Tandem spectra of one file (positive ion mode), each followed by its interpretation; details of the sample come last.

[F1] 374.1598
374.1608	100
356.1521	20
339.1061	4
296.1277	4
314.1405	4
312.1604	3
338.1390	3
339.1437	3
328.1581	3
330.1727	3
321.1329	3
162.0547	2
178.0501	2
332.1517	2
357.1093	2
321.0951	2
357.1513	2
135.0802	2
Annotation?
Best ion formula, uncertain: C20H24NO6+. This scan alone may not settle the call. Eluted at 3.3 min.

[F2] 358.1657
358.1668	100	precursor
103.0757	16	C5H11O2+
340.1576	14
89.0602	13
133.0859	9
147.1016	6	C7H15O3+
341.2166	4
312.1624	3
153.0911	3	C9H13O2+
323.1118	3
323.1485	2
340.1212	2
177.1122	2
305.1380	2	C17H21O5+ (loss of C3H3N)
341.1219	2
295.1174	2
177.0733	1
277.1068	1	C15H17O5+ (loss of C5H7N)
Best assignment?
Best ion formula, uncertain: C20H24NO5+. This scan alone may not settle the call. Confidence 0.74. Eluted at 4.0 min.

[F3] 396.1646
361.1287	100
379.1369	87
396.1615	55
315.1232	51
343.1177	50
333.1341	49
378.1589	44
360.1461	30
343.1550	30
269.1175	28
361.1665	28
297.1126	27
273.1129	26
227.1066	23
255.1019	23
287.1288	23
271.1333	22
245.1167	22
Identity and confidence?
Losses from the precursor: H2O + NH3 to 361.1287. Eluted at 3.9 min.

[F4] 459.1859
341.1228	100	C16H21O8+ (loss of C5H10O3)
193.0860	19	C11H13O3+
323.1117	15
125.0598	14	C7H9O2+
217.0859	14	C13H13O3+
165.0909	14	C10H13O2+
153.0909	13	C9H13O2+
109.0651	13	C7H9O+
219.1016	12	C13H15O3+
139.0390	12	C7H7O3+
261.1114	12
235.0962	12	C13H15O4+
305.1013	12
149.0962	12	C10H13O+
263.0917	11	C14H15O5+ (loss of C7H16O6)
137.0961	10	C9H13O+
191.1065	10	C12H15O2+
197.0808	10	C10H13O4+
Best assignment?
Best ion formula, uncertain: C21H31O11+. Confidence 0.81. Eluted at 3.6 min.

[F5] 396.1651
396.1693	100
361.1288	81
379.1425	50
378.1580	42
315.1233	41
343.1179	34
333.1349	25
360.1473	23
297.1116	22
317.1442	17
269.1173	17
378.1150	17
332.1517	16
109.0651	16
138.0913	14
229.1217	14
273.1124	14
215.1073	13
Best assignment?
Losses from the precursor: H2O + NH3 to 361.1288. By mass alone: 138.0913 C8H12NO+, 109.0651 C7H9O+. Eluted at 3.3 min.

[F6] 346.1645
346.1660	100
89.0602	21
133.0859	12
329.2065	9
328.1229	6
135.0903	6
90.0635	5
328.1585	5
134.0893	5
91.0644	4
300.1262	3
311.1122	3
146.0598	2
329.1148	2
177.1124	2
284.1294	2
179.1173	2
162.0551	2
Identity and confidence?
Best ion formula, uncertain: C19H24NO5+. This scan alone may not settle the call. Eluted at 3.4 min.

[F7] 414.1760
379.1375	100
361.1272	47
397.1508	38	C19H25O9+ (loss of NH3)
333.1331	37	C18H21O6+ (loss of CH7NO3)
351.1430	34
343.1539	33
361.1654	26
315.1225	24	C18H19O5+ (loss of CH9NO4)
379.1767	20
343.1169	18
287.1277	16	C17H19O4+ (loss of C2H9NO5)
245.1167	15	C15H17O3+ (loss of C4H11NO6)
227.1068	15	C15H15O2+ (loss of C4H13NO7)
315.1583	13
273.1126	13	C16H17O4+ (loss of C3H11NO5)
291.1226	13	C16H19O5+ (loss of C3H9NO4)
337.1273	13
109.0651	13	C7H9O+
Best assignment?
C19H28NO9+; most likely C19H24O9 as [M+NH4]+. No structure assigned. Confidence 0.95. Eluted at 4.0 min.

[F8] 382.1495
382.1491	100	precursor
338.1596	34	C17H24NO6+ (loss of CO2)
347.1133	27	C18H19O7+ (loss of H2O + NH3)
365.1189	24
364.1381	21
364.1842	15
347.1499	14
301.1078	14	C17H17O5+ (loss of CH7NO3)
292.1545	12	C16H22NO4+ (loss of C2H2O4)
329.1038	11
329.1368	11
319.1149	10
365.1616	9
346.1302	9
227.1070	8	C15H15O2+ (loss of C3H9NO6)
336.1461	8
136.0760	8	C8H10NO+
138.0915	8	C8H12NO+
Annotation?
C18H24NO8+; most likely C18H23NO8 as [M+H]+. No structure assigned. This scan alone may not settle the call. Confidence 0.77. Eluted at 3.3 min.

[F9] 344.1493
344.1504	100	precursor
326.1393	54	C19H20NO4+ (loss of H2O)
309.1331	6
291.1227	5	C16H19O5+ (loss of C3H3N)
226.0856	4
298.1432	4
327.1427	4
309.0956	4
326.1089	4
245.1177	3	C15H17O3+ (loss of C4H5NO2)
263.1282	3	C15H19O4+ (loss of C4H3NO)
298.1137	3
327.1026	3
284.1293	3	C17H18NO3+ (loss of C2H4O2)
89.0601	3
133.0860	2
280.1339	2	C18H18NO2+ (loss of CH2O2 + H2O)
148.0759	2	C9H10NO+ (loss of C10H12O4)
What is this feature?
Best ion formula, uncertain: C19H22NO5+. This ion alone may not settle the call. Confidence 0.81. Eluted at 3.6 min.

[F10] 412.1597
377.1189	100
395.1298	86
331.1177	53	C18H19O6+ (loss of CH7NO3)
359.1495	50
85.0290	49	C4H5O2+
359.1122	45	C19H19O7+ (loss of 2 H2O + NH3)
377.1607	43
349.1287	41	C18H21O7+ (loss of CH5NO2)
303.1229	35	C17H19O5+ (loss of C2H7NO4)
341.1386	31
313.1067	30	C18H17O5+ (loss of CH9NO4)
313.1443	30
227.1063	28	C15H15O2+ (loss of C4H11NO7)
331.1547	26
243.1006	25
394.1469	24
285.1131	24	C17H17O4+ (loss of C2H9NO5)
287.1285	23	C17H19O4+ (loss of C2H7NO5)
What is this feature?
C19H26NO9+; most likely C19H22O9 as [M+NH4]+. No structure assigned. Confidence 0.88. Eluted at 3.5 min.

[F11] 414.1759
379.1378	100
361.1281	67	C19H21O7+ (loss of 2 H2O + NH3)
397.1501	54	C19H25O9+ (loss of NH3)
333.1336	51	C18H21O6+ (loss of CH7NO3)
315.1229	35	C18H19O5+ (loss of CH9NO4)
136.0621	32
361.1662	30
343.1548	29
351.1443	28	C18H23O7+ (loss of CH5NO2)
343.1173	26	C19H19O6+ (loss of H9NO3)
273.1125	23	C16H17O4+ (loss of C3H11NO5)
231.1018	20	C14H15O3+ (loss of C5H13NO6)
315.1595	19
245.1167	18	C15H17O3+ (loss of C4H11NO6)
287.1280	18	C17H19O4+ (loss of C2H9NO5)
215.1062	17	C14H15O2+ (loss of C5H13NO7)
227.1065	17	C15H15O2+ (loss of C4H13NO7)
319.1177	16	C17H19O6+ (loss of C2H9NO3)
What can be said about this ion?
C19H28NO9+; most likely C19H24O9 as [M+NH4]+. No structure assigned. Confidence 0.95. Eluted at 3.9 min.

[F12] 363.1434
345.1393	100
299.1287	48	C18H19O4+ (loss of CH2O2 + H2O)
317.1416	45
239.1064	43	C16H15O2+ (loss of C3H8O5)
327.1229	42	C19H19O5+ (loss of 2 H2O)
345.1819	40
346.1331	34
257.1161	34
211.1110	31
173.0963	30	C12H13O+ (loss of C7H10O6)
281.1179	30	C18H17O3+ (loss of CH6O4)
229.1215	30
177.0908	29	C11H13O2+ (loss of C8H10O5)
271.1336	26	C17H19O3+ (loss of C2H4O4)
121.0650	26	C8H9O+
109.0651	26	C7H9O+
285.1140	25
213.0909	24	C14H13O2+ (loss of C5H10O5)
What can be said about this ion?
C19H23O7+; most likely C19H22O7 as [M+H]+. No structure assigned. Confidence 0.95. Eluted at 3.7 min.
Ranked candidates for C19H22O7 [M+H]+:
- Nagilactone C, CC(C)c1oc(=O)cc2c1C(O)C1OC(=O)C3(C)C(O)C4OC4C2(C)C13: 0.26
- C=C(CO)C1(O)OC2CC3(C)OC(=CC3=O)C(C)=CC3OC(=O)C1(C)C32: 0.05
- something else: 0.69

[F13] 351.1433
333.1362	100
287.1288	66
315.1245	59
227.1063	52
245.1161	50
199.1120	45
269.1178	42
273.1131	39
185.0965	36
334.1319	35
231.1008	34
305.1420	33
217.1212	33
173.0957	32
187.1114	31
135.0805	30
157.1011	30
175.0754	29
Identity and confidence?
Losses from the precursor: CH2O2 + H2O to 287.1288. By mass alone: 157.1011 C12H13+, 135.0805 C9H11O+. Eluted at 3.9 min.

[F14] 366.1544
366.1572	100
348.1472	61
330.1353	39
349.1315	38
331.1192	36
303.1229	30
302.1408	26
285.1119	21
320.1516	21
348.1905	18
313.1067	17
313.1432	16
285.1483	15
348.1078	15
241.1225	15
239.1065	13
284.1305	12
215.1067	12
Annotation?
Best ion formula, uncertain: C18H24NO7+. Eluted at 3.6 min.

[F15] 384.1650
349.1277	100
367.1380	75
331.1179	52	C18H19O6+ (loss of 2 H2O + NH3)
303.1234	46	C17H19O5+ (loss of CH7NO3)
331.1546	29
321.1342	27	C17H21O6+ (loss of CH5NO2)
243.1015	25	C15H15O3+ (loss of C3H11NO5)
257.1175	25	C16H17O3+ (loss of C2H9NO5)
285.1129	24	C17H17O4+ (loss of CH9NO4)
366.1595	22
215.1064	19	C14H15O2+ (loss of C4H11NO6)
173.0954	18	C12H13O+
349.1653	18
313.1074	17	C18H17O5+ (loss of H9NO3)
287.1270	16
187.1111	15
261.1108	15
289.1075	15	C16H17O5+ (loss of C2H9NO3)
Identity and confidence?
C18H26NO8+; most likely C18H22O8 as [M+NH4]+. No structure assigned. Confidence 0.96. Eluted at 3.6 min.

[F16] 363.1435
345.1395	100
299.1292	57	C18H19O4+ (loss of CH2O2 + H2O)
327.1252	51
345.1797	36
257.1151	36
281.1176	34	C18H17O3+ (loss of CH6O4)
317.1419	32
271.1330	30	C17H19O3+ (loss of C2H4O4)
253.1226	30	C17H17O2+ (loss of C2H6O5)
285.1130	30	C17H17O4+ (loss of C2H6O3)
239.1060	28
211.1121	28	C15H15O+ (loss of C4H8O6)
318.1368	28
346.1341	28
229.1210	27
173.0959	26	C12H13O+ (loss of C7H10O6)
215.1062	26	C14H15O2+ (loss of C5H8O5)
135.0801	25	C9H11O+
Best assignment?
C19H23O7+; most likely C19H22O7 as [M+H]+. No structure assigned. Confidence 0.82. Eluted at 3.6 min.
Ranked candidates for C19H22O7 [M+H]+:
- Nagilactone C, CC(C)c1oc(=O)cc2c1C(O)C1OC(=O)C3(C)C(O)C4OC4C2(C)C13: 0.29
- something else: 0.71

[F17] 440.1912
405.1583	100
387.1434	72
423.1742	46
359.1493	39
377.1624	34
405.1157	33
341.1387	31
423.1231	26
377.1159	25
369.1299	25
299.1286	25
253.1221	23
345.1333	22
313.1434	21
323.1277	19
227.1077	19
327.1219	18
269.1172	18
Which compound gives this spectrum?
Unassigned. Eluted at 4.0 min.

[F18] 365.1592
365.1643	100	precursor
347.1528	48
301.1442	36	C18H21O4+ (loss of CH2O2 + H2O)
241.1226	30	C16H17O2+ (loss of C3H8O5)
329.1393	29	C19H21O5+ (loss of 2 H2O)
283.1328	28	C18H19O3+ (loss of CH6O4)
347.1141	27
215.1066	25	C14H15O2+ (loss of C5H10O5)
255.1376	23	C17H19O2+ (loss of C2H6O5)
227.1064	22	C15H15O2+ (loss of C4H10O5)
213.1269	20	C15H17O+ (loss of C4H8O6)
199.1113	19	C14H15O+ (loss of C5H10O6)
213.0912	19	C14H13O2+ (loss of C5H12O5)
287.1281	19	C17H19O4+ (loss of C2H6O3)
231.1009	18
173.0959	18	C12H13O+ (loss of C7H12O6)
348.1486	18
157.1010	18	C12H13+
Which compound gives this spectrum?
C19H25O7+; most likely C19H24O7 as [M+H]+. No structure assigned. Confidence 0.96. Eluted at 4.0 min.

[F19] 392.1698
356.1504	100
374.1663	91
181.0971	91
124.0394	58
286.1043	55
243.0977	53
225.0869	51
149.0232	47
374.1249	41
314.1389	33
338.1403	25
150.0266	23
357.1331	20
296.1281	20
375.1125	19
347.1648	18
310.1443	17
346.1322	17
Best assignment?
Losses from the precursor: H2O + NH3 to 357.1331, 2 H2O to 356.1504. By mass alone: 149.0232 C8H5O3+, 124.0394 C6H6NO2+. Often a marker: 149.0232 (phthalate); isomers are possible. Eluted at 3.3 min.

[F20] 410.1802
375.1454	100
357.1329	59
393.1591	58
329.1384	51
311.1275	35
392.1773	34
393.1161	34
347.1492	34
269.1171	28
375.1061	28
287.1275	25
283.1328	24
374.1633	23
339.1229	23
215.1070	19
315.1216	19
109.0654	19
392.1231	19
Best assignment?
By mass alone: 109.0654 C7H9O+. Eluted at 3.9 min.

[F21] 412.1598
377.1228	100	C19H21O8+ (loss of H2O + NH3)
395.1275	62
377.1607	52
331.1178	50	C18H19O6+ (loss of CH7NO3)
359.1494	50
359.1118	41
349.1283	38	C18H21O7+ (loss of CH5NO2)
313.1075	30	C18H17O5+ (loss of CH9NO4)
313.1436	30
331.1550	29
341.1381	28
394.1400	24
285.1125	23	C17H17O4+ (loss of C2H9NO5)
303.1225	22	C17H19O5+ (loss of C2H7NO4)
395.1727	21
271.1318	21
243.1011	20	C15H15O3+ (loss of C4H11NO6)
349.1658	19
Best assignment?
C19H26NO9+; most likely C19H22O9 as [M+NH4]+. No structure assigned. Confidence 0.89. Eluted at 3.8 min.

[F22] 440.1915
405.1601	100
387.1436	71	C21H23O7+ (loss of 2 H2O + NH3)
359.1500	50	C20H23O6+ (loss of CH7NO3)
405.1160	48
341.1385	46	C20H21O5+ (loss of CH9NO4)
423.1758	36
423.1272	33
377.1195	33
345.1340	23	C19H21O6+ (loss of C2H9NO3)
163.0752	23	C10H11O2+
377.1609	22	C20H25O7+ (loss of CH5NO2)
253.1233	22
359.1121	19
323.1282	19	C20H19O4+ (loss of CH11NO5)
369.1334	19	C21H21O6+ (loss of H9NO3)
295.1342	19	C19H19O3+ (loss of C2H11NO6)
404.1730	18
299.1283	18	C18H19O4+ (loss of C3H11NO5)
What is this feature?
C21H30NO9+; most likely C21H26O9 as [M+NH4]+. No structure assigned. Confidence 0.93. Eluted at 3.9 min.

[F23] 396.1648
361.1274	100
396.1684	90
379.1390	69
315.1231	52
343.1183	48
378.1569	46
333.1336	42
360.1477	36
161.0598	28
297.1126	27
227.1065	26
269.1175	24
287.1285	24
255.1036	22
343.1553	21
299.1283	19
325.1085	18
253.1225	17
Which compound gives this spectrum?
Losses from the precursor: NH3 to 379.1390. Eluted at 3.5 min.

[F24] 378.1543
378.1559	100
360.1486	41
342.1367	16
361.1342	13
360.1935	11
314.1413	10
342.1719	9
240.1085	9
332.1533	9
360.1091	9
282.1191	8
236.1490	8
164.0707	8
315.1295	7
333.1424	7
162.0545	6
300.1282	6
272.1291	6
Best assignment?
Best ion formula, uncertain: C19H24NO7+. Eluted at 3.3 min.

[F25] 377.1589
359.1545	100
341.1395	54	C20H21O5+ (loss of 2 H2O)
313.1443	50	C19H21O4+ (loss of CH2O2 + H2O)
359.1138	49
253.1223	42	C17H17O2+ (loss of C3H8O5)
295.1333	41	C19H19O3+ (loss of CH6O4)
211.1108	40
299.1291	38	C18H19O4+ (loss of C2H6O3)
271.1312	37
331.1587	36
225.1266	36
127.0501	35
227.1062	34	C15H15O2+ (loss of C5H10O5)
109.0651	33	C7H9O+
201.0911	31	C13H13O2+ (loss of C7H12O5)
267.1361	30
215.1066	30	C14H15O2+ (loss of C6H10O5)
241.1215	29
What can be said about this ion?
C20H25O7+; most likely C20H24O7 as [M+H]+. No structure assigned. Confidence 0.74. Eluted at 3.9 min.

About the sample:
Source given for the study: environmental samples
Acquired on: Q Exactive
Preparation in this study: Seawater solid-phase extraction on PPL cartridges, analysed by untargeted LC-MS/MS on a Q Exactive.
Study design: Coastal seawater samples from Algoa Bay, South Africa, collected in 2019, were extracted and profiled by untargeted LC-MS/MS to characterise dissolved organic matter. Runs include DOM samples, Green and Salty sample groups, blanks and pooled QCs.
Material: coastal sea water DOM
Extract: PPL solid-phase extraction
Title: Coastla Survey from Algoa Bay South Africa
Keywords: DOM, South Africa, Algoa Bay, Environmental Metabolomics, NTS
